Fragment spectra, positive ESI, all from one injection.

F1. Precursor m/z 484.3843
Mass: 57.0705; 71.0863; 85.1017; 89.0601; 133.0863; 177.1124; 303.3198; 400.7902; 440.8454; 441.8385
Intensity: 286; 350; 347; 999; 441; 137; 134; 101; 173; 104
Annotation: Tentatively CCCCCCCCCCOCCOCCOCCOCCOCCOCCOCCO or a related isomer (C24H50O8, [M+NH4]+). Class: Organooxygen compounds. Estimated probability 0.64. Retention 294 s.
Structure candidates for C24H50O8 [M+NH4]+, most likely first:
- 64% CCCCCCCCCCOCCOCCOCCOCCOCCOCCOCCO
- 36% not listed
Annotated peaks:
- m/z 57.0705 C4H9+
- m/z 71.0863 C5H11+
- m/z 85.1017 C6H13+
- m/z 89.0601 C4H9O2+
- m/z 133.0863 C6H13O3+
- m/z 177.1124 C8H17O4+

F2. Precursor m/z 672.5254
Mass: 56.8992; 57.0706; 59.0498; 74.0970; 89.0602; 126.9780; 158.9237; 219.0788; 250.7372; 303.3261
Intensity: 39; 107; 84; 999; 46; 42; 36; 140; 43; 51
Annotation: Best ion formula, uncertain: C34H74NO11+. The call may need more than this one scan. Estimated probability 0.71. Retention 294 s.
Annotated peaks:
- m/z 57.0706 C4H9+
- m/z 59.0498 C3H7O+
- m/z 89.0602 C4H9O2+

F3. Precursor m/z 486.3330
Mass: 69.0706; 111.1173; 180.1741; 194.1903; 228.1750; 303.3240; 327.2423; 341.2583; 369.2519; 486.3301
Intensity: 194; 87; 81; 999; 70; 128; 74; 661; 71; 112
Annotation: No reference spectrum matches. No confident formula. By mass alone: 111.1173 C8H15+. Retention 296 s.

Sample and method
Organism: Staphylococcus
MS platform: Q Exactive HF
Preparation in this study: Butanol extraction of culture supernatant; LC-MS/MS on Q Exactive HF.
Project: Staphylococcus epidermidis antimicrobial peptides and heterologous BGC knockout
MassIVE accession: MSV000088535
